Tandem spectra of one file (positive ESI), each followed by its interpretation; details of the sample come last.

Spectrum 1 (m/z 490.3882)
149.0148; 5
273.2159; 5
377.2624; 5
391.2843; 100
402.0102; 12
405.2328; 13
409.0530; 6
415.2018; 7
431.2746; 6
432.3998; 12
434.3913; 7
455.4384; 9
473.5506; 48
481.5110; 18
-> Tentative composition C30H52NO4+. Retention time: 1959 s.

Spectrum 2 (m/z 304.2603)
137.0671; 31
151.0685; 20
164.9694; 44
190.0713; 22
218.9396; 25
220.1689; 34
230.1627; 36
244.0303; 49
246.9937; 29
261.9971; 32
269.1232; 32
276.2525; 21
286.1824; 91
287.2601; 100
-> The ion is C18H35NNaO+. This ion alone may not settle the call. Much of the strong signal is not assigned to this ion. Retention time: 1875 s.

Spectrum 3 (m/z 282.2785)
95.0855; 8 <C7H11+>
97.1011; 13 <C7H13+>
109.1012; 7 <C8H13+>
111.1169; 9 <C8H15+>
114.0915; 10 <C6H12NO+>
121.1014; 7 <C9H13+>
128.1072; 8 <C7H14NO+>
135.1171; 11 <C10H15+>
142.1230; 7 <C8H16NO+>
149.1328; 11 <C11H17+>
163.1485; 8
247.2426; 34 <C18H31+ (H2O + NH3 lost)>
265.2531; 32 <C18H33O+ (NH3 lost)>
282.2796; 100 <C18H36NO+ precursor>
-> Tentatively the lipid FA 18:1 amide (C18H35NO, [M+H]+). (p = 0.61). Retention time: 1931 s.

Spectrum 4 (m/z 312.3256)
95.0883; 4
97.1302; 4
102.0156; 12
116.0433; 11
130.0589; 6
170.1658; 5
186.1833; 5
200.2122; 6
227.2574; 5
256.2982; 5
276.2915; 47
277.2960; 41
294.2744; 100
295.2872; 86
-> Tentative composition C20H42NO+. This scan alone may not settle the call. Retention time: 1890 s.

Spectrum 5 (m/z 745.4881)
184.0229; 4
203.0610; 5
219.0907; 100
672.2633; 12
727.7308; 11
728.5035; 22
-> Tentative composition C44H65N4O6+. This ion alone may not settle the call. Retention time: 1944 s.

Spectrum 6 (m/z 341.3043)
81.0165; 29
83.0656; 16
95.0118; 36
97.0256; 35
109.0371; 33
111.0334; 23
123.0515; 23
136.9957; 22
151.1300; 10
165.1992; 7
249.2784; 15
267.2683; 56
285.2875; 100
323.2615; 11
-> Tentative composition C21H41O3+. Much of the strong signal is not assigned to this ion. Retention time: 1854 s.

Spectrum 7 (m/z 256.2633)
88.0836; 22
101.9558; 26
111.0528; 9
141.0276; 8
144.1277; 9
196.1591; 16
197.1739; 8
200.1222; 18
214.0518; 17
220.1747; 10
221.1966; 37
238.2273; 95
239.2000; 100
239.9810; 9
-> Tentative composition C16H34NO+. This scan alone may not settle the call. Much of the strong signal is not assigned to this ion. Retention time: 1858 s.

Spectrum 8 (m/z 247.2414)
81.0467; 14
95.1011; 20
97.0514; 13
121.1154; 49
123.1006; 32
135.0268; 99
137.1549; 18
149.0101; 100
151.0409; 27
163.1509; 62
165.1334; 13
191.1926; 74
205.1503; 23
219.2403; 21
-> The ion is C18H31+. This scan alone may not settle the call. Much of the strong signal is not assigned to this ion. Retention time: 1888 s.

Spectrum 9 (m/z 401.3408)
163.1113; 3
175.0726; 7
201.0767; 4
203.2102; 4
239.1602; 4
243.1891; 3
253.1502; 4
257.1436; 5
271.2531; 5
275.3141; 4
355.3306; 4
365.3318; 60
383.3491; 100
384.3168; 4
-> The ion is C27H45O2+. This scan alone may not settle the call. Much of the strong signal is not assigned to this ion. Retention time: 1882 s.

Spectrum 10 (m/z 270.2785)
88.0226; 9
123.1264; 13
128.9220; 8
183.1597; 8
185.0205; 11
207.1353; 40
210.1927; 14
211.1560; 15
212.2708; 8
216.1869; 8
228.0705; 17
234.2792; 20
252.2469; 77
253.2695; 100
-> Tentative composition C17H36NO+. Much of the strong signal is not assigned to this ion. Retention time: 1883 s.

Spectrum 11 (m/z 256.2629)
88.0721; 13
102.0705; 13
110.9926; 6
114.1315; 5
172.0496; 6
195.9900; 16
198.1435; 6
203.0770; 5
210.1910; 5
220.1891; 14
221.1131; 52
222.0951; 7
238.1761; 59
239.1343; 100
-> Tentative composition C16H34NO+. Much of the strong signal is not assigned to this ion. Retention time: 1925 s.

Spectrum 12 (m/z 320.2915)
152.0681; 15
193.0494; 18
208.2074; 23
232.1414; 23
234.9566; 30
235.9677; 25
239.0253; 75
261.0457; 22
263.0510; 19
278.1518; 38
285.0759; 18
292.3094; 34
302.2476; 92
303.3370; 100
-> Tentative composition C19H39NNaO+. This ion alone may not settle the call. Much of the strong signal is not assigned to this ion. Retention time: 1850 s.

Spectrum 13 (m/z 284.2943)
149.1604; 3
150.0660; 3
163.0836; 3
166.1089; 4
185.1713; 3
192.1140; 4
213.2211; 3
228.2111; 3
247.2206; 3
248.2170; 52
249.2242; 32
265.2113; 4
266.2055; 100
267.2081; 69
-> Tentative composition C18H38NO+. Much of the strong signal is not assigned to this ion. Retention time: 1865 s.

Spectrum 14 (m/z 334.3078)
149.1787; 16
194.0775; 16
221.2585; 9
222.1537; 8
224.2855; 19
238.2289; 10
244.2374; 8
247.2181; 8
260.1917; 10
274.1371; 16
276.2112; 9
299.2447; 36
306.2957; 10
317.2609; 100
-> Tentative composition C20H41NNaO+. This ion alone may not settle the call. Retention time: 1869 s.

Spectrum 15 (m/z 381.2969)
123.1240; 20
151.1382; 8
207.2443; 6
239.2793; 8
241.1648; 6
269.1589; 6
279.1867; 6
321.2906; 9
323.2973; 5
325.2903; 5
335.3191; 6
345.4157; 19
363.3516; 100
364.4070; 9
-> Tentative composition C21H42NaO4+. This ion alone may not settle the call. Retention time: 1849 s.

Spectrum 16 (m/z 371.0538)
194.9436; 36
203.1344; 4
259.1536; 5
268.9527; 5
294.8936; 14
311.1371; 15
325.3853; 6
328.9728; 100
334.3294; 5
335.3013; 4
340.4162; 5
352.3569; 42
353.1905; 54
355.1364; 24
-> Reads as metal adduct ion. This scan alone may not settle the call. (p = 0.75). Retention time: 1951 s.

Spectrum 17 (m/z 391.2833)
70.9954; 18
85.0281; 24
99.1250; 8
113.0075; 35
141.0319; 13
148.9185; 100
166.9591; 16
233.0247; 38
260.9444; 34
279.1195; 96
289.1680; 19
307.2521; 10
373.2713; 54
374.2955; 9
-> Tentative composition C24H39O4+. Much of the strong signal is not assigned to this ion. Retention time: 1911 s.

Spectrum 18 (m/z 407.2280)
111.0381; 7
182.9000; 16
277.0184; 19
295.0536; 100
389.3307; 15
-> The ion is C20H39O4S2+. This scan alone may not settle the call. Much of the strong signal is not assigned to this ion. Retention time: 1871 s.

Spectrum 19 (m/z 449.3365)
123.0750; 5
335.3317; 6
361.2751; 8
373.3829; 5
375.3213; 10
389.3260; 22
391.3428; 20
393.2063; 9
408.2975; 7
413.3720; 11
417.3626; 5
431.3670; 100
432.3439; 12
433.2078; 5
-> Tentative composition C26H45N2O4+. This scan alone may not settle the call. Retention time: 1947 s.

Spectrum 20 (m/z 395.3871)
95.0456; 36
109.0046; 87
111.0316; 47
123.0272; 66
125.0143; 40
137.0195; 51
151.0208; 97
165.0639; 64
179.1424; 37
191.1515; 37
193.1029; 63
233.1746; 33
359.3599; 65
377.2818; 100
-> The ion is C26H51O2+. This scan alone may not settle the call. Much of the strong signal is not assigned to this ion. Retention time: 1853 s.

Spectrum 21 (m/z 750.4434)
152.0068; 3 <C3H3N3NaO3+>
184.0735; 1 <C10H11NNaO+>
185.0938; 1 <C11H14NaO+>
219.1746; 5 <C15H23O+>
241.1566; 2 <C15H22NaO+>
314.1114; 18 <C14H17N3NaO4+>
370.1740; 7 <C18H25N3NaO4+>
532.2787; 18 <C29H39N3NaO5+>
588.3405; 1 <C33H47N3NaO5+>
750.4447; 100 <C44H61N3NaO6+ precursor>
-> C44H61N3NaO6+; most likely C44H61N3O6 as [M+Na]+. No structure assigned. (p = 0.86). Retention time: 1935 s.
Structure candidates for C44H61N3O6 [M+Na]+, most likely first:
CC(C)(C)c1cc(Cn2c(=O)n(Cc3cc(C(C)(C)C)c(O)c(C(C)(C)C)c3)c(=O)n(Cc3cc(C(C)(C)C)c(O)c(C(C)(C)C)c3)c2=O)ccc1O 0.24
CCCCc1cc(O)ccc1Cn1c(=O)n(Cc2cc(CCCC)c(O)c(CCCC)c2)c(=O)n(Cc2cc(CCCC)c(O)c(CCCC)c2)c1=O 0.03
something else 0.73

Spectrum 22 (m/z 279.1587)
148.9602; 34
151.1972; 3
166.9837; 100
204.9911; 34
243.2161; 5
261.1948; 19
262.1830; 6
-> The ion is C16H23O4+. This scan alone may not settle the call. Much of the strong signal is not assigned to this ion. Retention time: 1952 s.

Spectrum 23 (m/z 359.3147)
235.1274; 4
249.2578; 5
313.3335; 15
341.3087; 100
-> Tentative composition C21H43O4+. Retention time: 1862 s.

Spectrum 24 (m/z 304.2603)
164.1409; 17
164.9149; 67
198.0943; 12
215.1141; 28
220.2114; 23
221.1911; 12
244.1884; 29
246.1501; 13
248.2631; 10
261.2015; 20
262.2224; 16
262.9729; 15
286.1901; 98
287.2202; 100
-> The ion is C18H35NNaO+. This ion alone may not settle the call. Retention time: 1941 s.

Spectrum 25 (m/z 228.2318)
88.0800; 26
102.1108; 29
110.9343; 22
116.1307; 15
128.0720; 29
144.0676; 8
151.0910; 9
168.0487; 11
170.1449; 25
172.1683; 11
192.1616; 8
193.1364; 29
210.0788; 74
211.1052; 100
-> Tentative composition C14H30NO+. This scan alone may not settle the call. Much of the strong signal is not assigned to this ion. Retention time: 1868 s.

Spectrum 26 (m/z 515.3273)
347.1414; 17 <C19H24O4P+>
403.2037; 100 <C23H32O4P+>
459.2669; 43 <C27H40O4P+ (C4H8 lost)>
515.3291; 6 <C31H48O4P+ precursor>
-> C31H48O4P+; most likely C31H47O4P as [M+H]+. No structure assigned. (p = 0.85). Retention time: 1898 s.

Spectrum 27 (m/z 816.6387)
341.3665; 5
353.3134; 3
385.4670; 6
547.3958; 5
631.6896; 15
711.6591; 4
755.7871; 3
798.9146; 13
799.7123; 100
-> The ion is C42H90NO13+. This scan alone may not settle the call. Much of the strong signal is not assigned to this ion. Retention time: 1877 s.

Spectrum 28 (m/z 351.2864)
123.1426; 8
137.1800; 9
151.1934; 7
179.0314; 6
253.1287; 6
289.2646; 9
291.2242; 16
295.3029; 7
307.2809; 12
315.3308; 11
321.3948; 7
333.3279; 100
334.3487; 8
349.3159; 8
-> Tentative composition C20H40NaO3+. This ion alone may not settle the call. Retention time: 1928 s.

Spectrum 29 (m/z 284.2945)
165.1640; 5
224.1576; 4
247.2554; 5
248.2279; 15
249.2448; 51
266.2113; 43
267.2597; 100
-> Tentative composition C18H38NO+. Much of the strong signal is not assigned to this ion. Retention time: 1939 s.

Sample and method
Species: Homo sapiens
Mass spectrometer: LTQ Orbitrap Velos
Treatment: MERS-CoV delta16 mutant infection
Method: lipidomics, positive mode
Time: 12 hours
Material: Calu-3 2B4 cells
Dataset: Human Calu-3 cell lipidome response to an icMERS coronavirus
